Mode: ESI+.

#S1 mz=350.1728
- TALL (over 50%): 53.039 [C4H5+]	55.017 [C3H3O+]	55.054 [C4H7+]	56.050 [C3H6N+]	72.080 [C4H10N+]	81.033 [C5H5O+]	137.023 [C7H5O3+]
- MEDIUM (10 to 50%): 57.033 [C3H5O+]	58.065 [C3H8N+]	98.058	98.097 [C6H12N+]	107.012	109.028 [C6H5O2+]	138.025
-> Best ion formula, uncertain: C17H24N3O5+. This ion alone may not settle the call. Retention time: 0.9 min.

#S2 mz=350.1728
- TALL (over 50%): 81.034 [C5H5O+]
- MEDIUM (10 to 50%): 53.039 [C4H5+]	55.018 [C3H3O+]	55.054 [C4H7+]	56.050 [C3H6N+]	57.034 [C3H5O+]	58.066 [C3H8N+]	72.046 [C3H6NO+]	72.081 [C4H10N+]	84.044 [C4H6NO+]	98.096 [C6H12N+]	107.013	109.030 [C6H5O2+]	137.024 [C7H5O3+]
-> Best ion formula, uncertain: C17H24N3O5+. This ion alone may not settle the call. Retention time: 0.9 min.

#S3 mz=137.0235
- TALL (over 50%): 62.015
- MEDIUM (10 to 50%): 55.934	61.009	63.022 [C5H3+ loss of C2H2O3]
- SHORT (up to 10%): 68.996 [C3HO2+ loss of C4H4O]	75.015
-> Best ion formula, uncertain: C7H5O3+. Retention time: 0.8 min.
Candidates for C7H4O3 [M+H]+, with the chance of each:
2,5-dihydroxybicyclo[4.1.0]hepta-1,3,5-trien-7-one, O=c1c2c(O)ccc(O)c12 0.08
2,3-dihydroxybicyclo[4.1.0]hepta-1(6),2,4-trien-7-one, O=c1c2ccc(O)c(O)c12 0.08
O=Cc1ccc(O)c2c1O2 0.03
other 0.81

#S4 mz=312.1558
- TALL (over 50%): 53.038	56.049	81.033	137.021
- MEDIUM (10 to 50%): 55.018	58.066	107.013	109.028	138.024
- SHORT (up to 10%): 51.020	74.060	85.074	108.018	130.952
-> Small ions: 85.074 C4H9N2+, 74.060 C3H8NO+, 58.066 C3H8N+, 56.049 C3H6N+, 55.018 C3H3O+. Retention time: 0.7 min.

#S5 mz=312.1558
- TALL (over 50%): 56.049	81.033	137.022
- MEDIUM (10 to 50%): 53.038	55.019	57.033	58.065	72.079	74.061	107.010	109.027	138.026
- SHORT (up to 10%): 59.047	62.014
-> Small ions: 74.061 C3H8NO+, 72.079 C4H10N+, 58.065 C3H8N+, 57.033 C3H5O+, 56.049 C3H6N+, 55.019 C3H3O+. Retention time: 0.7 min.

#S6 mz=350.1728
- TALL (over 50%): 55.018 [C3H3O+]	55.054 [C4H7+]	72.081 [C4H10N+]	81.033 [C5H5O+]
- MEDIUM (10 to 50%): 53.039 [C4H5+]	56.050 [C3H6N+]	57.033 [C3H5O+]	58.065 [C3H8N+]	107.013	109.028 [C6H5O2+]	137.024 [C7H5O3+]
- SHORT (up to 10%): 56.014 [C2H2NO+]	60.045 [C2H6NO+]	138.025
-> Best ion formula, uncertain: C17H24N3O5+. This ion alone may not settle the call. Retention time: 0.9 min.

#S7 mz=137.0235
- TALL (over 50%): 61.007	62.014	63.023 [C5H3+ loss of C2H2O3]
- MEDIUM (10 to 50%): 50.015	51.021	53.002 [C3HO+ loss of C4H4O2]	55.015	55.932
- SHORT (up to 10%): 74.017
-> Likely formula C7H4O3 ([M+H]+, ion C7H5O3+). Retention time: 0.8 min.
Candidates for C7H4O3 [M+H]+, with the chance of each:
2,5-dihydroxybicyclo[4.1.0]hepta-1,3,5-trien-7-one, O=c1c2c(O)ccc(O)c12 0.23
2,3-dihydroxybicyclo[4.1.0]hepta-1(6),2,4-trien-7-one, O=c1c2ccc(O)c(O)c12 0.09
5,6-dioxocyclohexa-1,3-diene-1-carbaldehyde, O=CC1=CC=CC(=O)C1=O 0.09
O=Cc1ccc(O)c2c1O2 0.06
other 0.53

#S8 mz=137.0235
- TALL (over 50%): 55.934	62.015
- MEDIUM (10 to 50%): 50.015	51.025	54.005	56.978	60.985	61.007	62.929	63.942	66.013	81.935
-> Ion formula C7H5O3+; adduct and structure open. A better scan would help confirm this. Much of the strong signal is not assigned to this ion. Retention time: 0.7 min.

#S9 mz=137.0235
- TALL (over 50%): 50.016	51.023 [C4H3+ loss of C3H2O3]	62.013
- MEDIUM (10 to 50%): 53.039 [C4H5+ loss of C3O3]	61.008	63.022 [C5H3+ loss of C2H2O3]
-> Likely formula C7H4O3 ([M+H]+, ion C7H5O3+). Retention time: 0.8 min.
Candidates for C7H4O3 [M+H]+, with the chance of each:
2,3-dihydroxybicyclo[4.1.0]hepta-1(6),2,4-trien-7-one, O=c1c2ccc(O)c(O)c12 0.09
O=C1Oc2cccc(O)c21 (in silico) 0.06
1,2-benzodioxol-3-one, O=c1ooc2ccccc12 0.05
2,5-dihydroxybicyclo[4.1.0]hepta-1,3,5-trien-7-one, O=c1c2c(O)ccc(O)c12 0.05
O=C1Oc2c(O)cccc21 (in silico) 0.03
other 0.72

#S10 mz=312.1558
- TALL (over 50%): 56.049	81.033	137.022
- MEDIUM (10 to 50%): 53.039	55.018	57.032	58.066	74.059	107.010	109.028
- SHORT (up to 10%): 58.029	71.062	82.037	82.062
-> Small ions: 74.059 C3H8NO+, 58.066 C3H8N+, 58.029 C2H4NO+, 57.032 C3H5O+, 56.049 C3H6N+, 55.018 C3H3O+, 53.039 C4H5+. Retention time: 0.8 min.

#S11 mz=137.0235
- TALL (over 50%): 51.023 [C4H3+ loss of C3H2O3]	55.933	62.014
- MEDIUM (10 to 50%): 53.002 [C3HO+ loss of C4H4O2]	56.981	61.007
-> Best ion formula, uncertain: C7H5O3+. Retention time: 0.7 min.
Candidates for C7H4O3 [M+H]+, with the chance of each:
2,5-dihydroxybicyclo[4.1.0]hepta-1,3,5-trien-7-one, O=c1c2c(O)ccc(O)c12 0.08
2,3-dihydroxybicyclo[4.1.0]hepta-1(6),2,4-trien-7-one, O=c1c2ccc(O)c(O)c12 0.08
O=Cc1ccc(O)c2c1O2 0.03
other 0.81

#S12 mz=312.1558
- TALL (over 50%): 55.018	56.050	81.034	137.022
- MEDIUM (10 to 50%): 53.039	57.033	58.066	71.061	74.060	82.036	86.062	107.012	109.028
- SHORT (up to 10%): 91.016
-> Candidate ion formulas, none certain: C15H18N7O+, score 0.22. Small ions: 74.060 C3H8NO+, 71.061 C3H7N2+, 58.066 C3H8N+, 57.033 C3H5O+, 56.050 C3H6N+, 55.018 C3H3O+, 53.039 C4H5+. Retention time: 0.8 min.

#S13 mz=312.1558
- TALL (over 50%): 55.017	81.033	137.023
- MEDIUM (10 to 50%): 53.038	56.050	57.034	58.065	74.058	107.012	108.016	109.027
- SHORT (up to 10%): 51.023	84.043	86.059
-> Small ions: 86.059 C4H8NO+, 58.065 C3H8N+, 57.034 C3H5O+, 56.050 C3H6N+, 55.017 C3H3O+, 51.023 C4H3+. Retention time: 0.7 min.

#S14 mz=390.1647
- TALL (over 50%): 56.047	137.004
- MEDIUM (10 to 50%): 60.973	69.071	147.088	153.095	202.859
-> Best ion formula, uncertain: C17H25N3NaO6+. This ion alone may not settle the call. Retention time: 0.8 min.

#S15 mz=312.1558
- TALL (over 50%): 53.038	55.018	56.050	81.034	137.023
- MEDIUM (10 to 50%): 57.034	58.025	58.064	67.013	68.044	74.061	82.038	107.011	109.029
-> Candidate ion formulas, none certain: C19H22NO3+, score 0.20. Small ions: 74.061 C3H8NO+, 58.064 C3H8N+, 57.034 C3H5O+, 56.050 C3H6N+, 55.018 C3H3O+. Retention time: 0.8 min.

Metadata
Sample origin: Antarctic bacteria
MS platform: Agilent QTOF
Preparation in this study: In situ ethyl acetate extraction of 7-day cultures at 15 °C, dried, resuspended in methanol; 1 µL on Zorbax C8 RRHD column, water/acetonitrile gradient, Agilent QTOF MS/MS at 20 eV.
Medium: CGA
Project: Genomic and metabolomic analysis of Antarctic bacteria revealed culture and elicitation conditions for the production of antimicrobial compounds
Tags: Metabolome, Antarctic, Bacteria
